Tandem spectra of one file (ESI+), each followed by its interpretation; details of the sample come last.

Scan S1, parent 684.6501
666.639; 100 C42H84NO4+ (H2O lost)
684.649; 49 C42H86NO5+ precursor
282.279; 24 C18H36NO+
648.627; 15 C42H82NO3+ (2 H2O lost)
60.044; 14 C2H6NO+
300.289; 8 C18H38NO2+
384.387; 7
667.642; 4
265.253; 4
631.614; 2
618.618; 2
252.267; 2
630.616; 2
426.401; 2
264.270; 2
659.227; 1
636.623; 1
398.400; 1
667.596; 1
666.767; 1
621.559; 1
552.331; 1
436.407; 1
What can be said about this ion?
Tentatively the lipid Cer 42:0;O4 (C42H85NO5, [M+H]+). RT 983 s.

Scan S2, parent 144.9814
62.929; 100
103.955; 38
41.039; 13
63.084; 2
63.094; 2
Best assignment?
Tentative composition C2H7ClO3P+. Some main peaks are unassigned, so the spectrum may be mixed. RT 986 s.

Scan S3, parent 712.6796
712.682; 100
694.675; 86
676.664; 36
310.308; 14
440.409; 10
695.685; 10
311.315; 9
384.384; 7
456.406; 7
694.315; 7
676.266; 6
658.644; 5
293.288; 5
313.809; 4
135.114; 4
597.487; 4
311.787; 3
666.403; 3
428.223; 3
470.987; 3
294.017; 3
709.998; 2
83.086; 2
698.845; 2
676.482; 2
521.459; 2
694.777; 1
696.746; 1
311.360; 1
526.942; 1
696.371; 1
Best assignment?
Tentative composition C44H90NO5+. RT 999 s.

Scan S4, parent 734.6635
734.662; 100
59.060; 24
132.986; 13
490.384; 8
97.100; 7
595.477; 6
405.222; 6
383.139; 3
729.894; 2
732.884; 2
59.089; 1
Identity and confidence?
Composition C44H89NNaO5+; not identified further. This ion alone may not settle the call. RT 1000 s.

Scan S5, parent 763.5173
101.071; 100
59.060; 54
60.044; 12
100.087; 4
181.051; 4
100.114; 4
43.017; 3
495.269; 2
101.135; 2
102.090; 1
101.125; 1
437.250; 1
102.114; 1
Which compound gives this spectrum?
By mass alone: 101.071 C4H9N2O+, 60.044 C2H6NO+, 59.060 C2H7N2+. No confident formula. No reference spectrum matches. RT 1005 s.

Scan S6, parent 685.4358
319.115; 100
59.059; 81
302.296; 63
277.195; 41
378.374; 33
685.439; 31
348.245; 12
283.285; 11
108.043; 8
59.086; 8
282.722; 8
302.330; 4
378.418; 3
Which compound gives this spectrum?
Tentative composition C42H63NaO4P+. This ion alone may not settle the call. RT 1007 s.

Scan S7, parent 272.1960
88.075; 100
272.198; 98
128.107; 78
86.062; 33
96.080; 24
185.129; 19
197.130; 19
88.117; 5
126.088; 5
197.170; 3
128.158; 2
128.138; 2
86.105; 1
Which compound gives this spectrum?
By mass alone: 128.107 C7H14NO+, 96.080 C6H10N+, 88.075 C4H10NO+. No confident formula. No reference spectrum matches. RT 1013 s.

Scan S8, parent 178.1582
134.096; 100 C9H12N+ (C3H8 lost)
56.050; 37 C3H6N+
62.887; 37
42.032; 29
77.038; 26 C6H5+
121.088; 21 C8H11N+•
93.070; 17 C7H9+ (C5H11N lost)
107.071; 15
55.053; 11
91.054; 9 C7H7+ (C5H13N lost)
106.062; 7
62.906; 6
134.144; 3
62.935; 2
What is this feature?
C12H20N+; most likely C12H19N as [M+H]+. No structure assigned. RT 1036 s.

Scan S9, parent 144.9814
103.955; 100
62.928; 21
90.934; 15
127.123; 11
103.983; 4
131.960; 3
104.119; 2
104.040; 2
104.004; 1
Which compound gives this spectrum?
Likely inorganic or metal-containing ion. RT 1049 s.

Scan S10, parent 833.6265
833.626; 100 C51H86NaO7+ precursor
553.388; 49 C35H53O5+
99.080; 30 C6H11O+
235.126; 17
531.400; 13 C31H56NaO5+
599.495; 10
149.132; 8 C11H17+
554.378; 7
258.034; 6
81.071; 6
59.058; 5
433.214; 5
632.530; 5
236.095; 4
492.028; 3
831.547; 3
235.152; 2
553.475; 2
815.808; 2
130.989; 2
616.289; 2
149.158; 1
228.046; 1
600.843; 1
828.650; 1
235.183; 1
553.776; 1
Which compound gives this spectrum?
Tentative composition C51H86NaO7+. This scan alone may not settle the call. RT 1060 s.
Chance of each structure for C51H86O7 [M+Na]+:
  CCC=CCC1C(O)CCC1CC(=O)OCC(COC(=O)CCCCCCCC=CCC=CCCCCC)OC(=O)CCCCCCCC=CCC=CCCCCC, p=16%
  CCC=CCC1C(O)CCC1CC(=O)OC(COC(=O)CCCCCCCC=CCC=CCCCCC)COC(=O)CCCCCCCC=CCC=CCCCCC, p=6%
  other, p=78%

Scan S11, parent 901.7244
901.725; 100 C57H98NaO6+ precursor
621.485; 31
599.500; 11
833.623; 11
623.502; 9 C41H67O4+
95.087; 5
83.086; 5 C6H11+
81.068; 4
109.099; 4
67.053; 4
263.238; 4
553.379; 4
622.486; 3
619.467; 3 C39H64NaO4+
833.663; 3
119.084; 3
245.222; 2
291.228; 2 C17H32NaO2+
615.989; 2
618.190; 2
600.508; 2
623.404; 2
813.727; 2
896.674; 2
124.117; 2
645.531; 1
69.071; 1
599.031; 1
896.430; 1
537.776; 1
896.512; 1
265.248; 1
625.450; 1
620.335; 1
896.626; 1
621.645; 1
Best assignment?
Tentative composition C57H98NaO6+. RT 1061 s.

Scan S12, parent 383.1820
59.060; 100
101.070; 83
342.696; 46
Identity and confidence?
Tentative composition C21H28NaO5+. This scan alone may not settle the call. Some main peaks are unassigned, so the spectrum may be mixed. RT 1065 s.

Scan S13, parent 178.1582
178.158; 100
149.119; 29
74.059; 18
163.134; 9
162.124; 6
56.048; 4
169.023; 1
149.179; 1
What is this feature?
Tentative composition C12H20N+. This scan alone may not settle the call. RT 1068 s.

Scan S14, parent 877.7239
877.724; 100 C55H98NaO6+ precursor
597.485; 22
575.504; 13 C37H67O4+
621.484; 11 C39H66NaO4+
43.054; 8 C3H7+
599.501; 6
67.053; 6 C5H7+
95.085; 6 C7H11+
59.060; 5
263.236; 4 C18H31O+
123.118; 3
770.607; 3
598.489; 3
127.111; 3 C8H15O+
622.812; 2
575.967; 2
317.111; 2
55.006; 1
597.841; 1
597.917; 1
153.126; 1 C10H17O+
595.637; 1 C40H83O2+
626.826; 1
576.285; 1
810.557; 1
872.977; 1
804.616; 1
576.191; 1
596.473; 1
597.629; 1
809.662; 1
597.579; 1
What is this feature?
Tentative composition C55H98NaO6+. RT 1073 s.

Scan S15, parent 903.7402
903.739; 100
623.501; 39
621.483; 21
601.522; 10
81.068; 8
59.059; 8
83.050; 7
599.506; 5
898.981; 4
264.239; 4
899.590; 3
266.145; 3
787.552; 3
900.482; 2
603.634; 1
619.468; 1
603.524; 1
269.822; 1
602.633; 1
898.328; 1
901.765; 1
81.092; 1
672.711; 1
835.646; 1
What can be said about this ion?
Tentative composition C59H99O6+. This scan alone may not settle the call. RT 1078 s.

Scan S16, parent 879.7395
879.744; 100 C55H100NaO6+ precursor
69.068; 14
623.502; 12 C39H68NaO4+
599.500; 10
601.520; 10
597.486; 9
55.053; 9
575.498; 7 C35H68NaO4+
135.118; 7
133.099; 7
600.508; 7
95.084; 6
598.495; 6 C39H66O4+•
603.525; 4
624.511; 3
271.201; 3
67.055; 3 C5H7+
203.178; 3 C15H23+
877.221; 2
599.864; 2
874.803; 2
633.177; 2
576.094; 2
625.649; 1 C41H85O3+
623.590; 1
603.361; 1
95.101; 1
599.556; 1
623.700; 1
875.012; 1
598.570; 1
599.759; 1
875.738; 1
Best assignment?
Tentative composition C55H100NaO6+. Class: Glycerolipids. RT 1089 s.

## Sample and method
Organism or sample type: Aspergillus section Flavi
Mass spectrometer: Agilent Quadrupole Time-of-Flight LC/MS
Preparation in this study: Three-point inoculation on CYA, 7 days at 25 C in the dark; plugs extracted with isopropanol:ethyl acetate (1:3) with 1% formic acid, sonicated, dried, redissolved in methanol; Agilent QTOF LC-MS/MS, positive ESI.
Medium: Czapek yeast agar (CYA)
Material: agar culture plugs
Time: 7 days
Extract: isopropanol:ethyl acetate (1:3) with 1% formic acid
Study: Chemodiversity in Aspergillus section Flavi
